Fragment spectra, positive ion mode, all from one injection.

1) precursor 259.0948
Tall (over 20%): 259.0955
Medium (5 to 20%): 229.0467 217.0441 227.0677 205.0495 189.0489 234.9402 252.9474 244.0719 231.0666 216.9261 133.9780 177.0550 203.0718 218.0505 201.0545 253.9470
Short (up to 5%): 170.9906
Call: Ion formula probably C15H15O4+. Elutes at 1.0 min.

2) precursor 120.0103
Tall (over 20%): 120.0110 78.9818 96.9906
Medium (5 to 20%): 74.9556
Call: Ion formula probably C3H6NO2S+. This scan alone may not settle the call. Elutes at 1.0 min.

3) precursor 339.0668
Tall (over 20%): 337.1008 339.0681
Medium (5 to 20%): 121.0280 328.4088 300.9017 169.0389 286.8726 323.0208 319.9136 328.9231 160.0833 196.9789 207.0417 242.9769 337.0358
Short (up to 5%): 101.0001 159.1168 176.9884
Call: Ion formula probably C13H16NaO9+. Another ion of the same compound would help confirm this. Some main peaks are unassigned, so the spectrum may be mixed. Elutes at 1.0 min.

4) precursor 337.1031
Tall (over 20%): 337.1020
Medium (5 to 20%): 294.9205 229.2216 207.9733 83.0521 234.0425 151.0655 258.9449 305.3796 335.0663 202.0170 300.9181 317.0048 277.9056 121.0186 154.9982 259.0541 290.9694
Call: Ion formula probably C18H18NaO5+. Another ion of the same compound would help confirm this. Elutes at 1.1 min.

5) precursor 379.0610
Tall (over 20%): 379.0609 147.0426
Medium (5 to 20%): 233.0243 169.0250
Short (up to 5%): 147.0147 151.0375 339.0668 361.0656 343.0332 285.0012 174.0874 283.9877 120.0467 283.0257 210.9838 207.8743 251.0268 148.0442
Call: [M+Na]+ of C15H16O10; a weak lead is Coumaroyl + C6H9O8, O=C(C=Cc1ccc(O)cc1)OC(C(=O)O)C(O)C(O)C(O)C(=O)O or something close to it. This scan alone may not settle the call. (p = 0.54). Elutes at 1.1 min.
Peak assignments: 147.0426: C9H7O2+; 151.0375: C8H7O3+; 169.0250: C9H6NaO2+; 233.0243: C6H10NaO8+; 379.0609: C15H16NaO10+ precursor
Chance of each structure for C15H16O10 [M+Na]+: Coumaroyl + C6H9O8, O=C(C=Cc1ccc(O)cc1)OC(C(=O)O)C(O)C(O)C(O)C(=O)O, p=0.22; none of these, p=0.78

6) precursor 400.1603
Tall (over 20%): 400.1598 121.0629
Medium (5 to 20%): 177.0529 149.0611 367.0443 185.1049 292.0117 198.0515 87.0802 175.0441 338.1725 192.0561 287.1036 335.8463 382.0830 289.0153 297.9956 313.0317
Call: Ion formula C18H26NO9+; adduct and structure open. This scan alone may not settle the call. Elutes at 1.2 min.

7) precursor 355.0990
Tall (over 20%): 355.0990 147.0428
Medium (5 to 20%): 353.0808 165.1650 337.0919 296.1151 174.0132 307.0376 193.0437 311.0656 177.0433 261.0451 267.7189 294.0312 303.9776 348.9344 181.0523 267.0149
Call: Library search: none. No formula scored well. Precursor loses C6H10O5 to 193.0437. Elutes at 1.2 min.

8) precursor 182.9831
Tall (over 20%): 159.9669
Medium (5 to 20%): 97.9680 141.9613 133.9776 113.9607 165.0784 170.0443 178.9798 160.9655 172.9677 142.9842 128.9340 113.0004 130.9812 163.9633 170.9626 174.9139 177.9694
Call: Reads as inorganic or metal-containing ion. This scan alone may not settle the call. (p = 0.72). Elutes at 1.2 min.

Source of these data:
Organism: Citrus sinensis
Acquired on: maXis 4G
Study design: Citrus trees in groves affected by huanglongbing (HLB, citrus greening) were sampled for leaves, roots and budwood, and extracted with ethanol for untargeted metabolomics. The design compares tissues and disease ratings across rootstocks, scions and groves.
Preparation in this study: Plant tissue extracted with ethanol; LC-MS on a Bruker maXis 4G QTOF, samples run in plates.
This injection: hlb disease rating: 3; health: Sick; genotype: rootstock: Sour Orange; material: Budwood; strain: Parson Brown
Data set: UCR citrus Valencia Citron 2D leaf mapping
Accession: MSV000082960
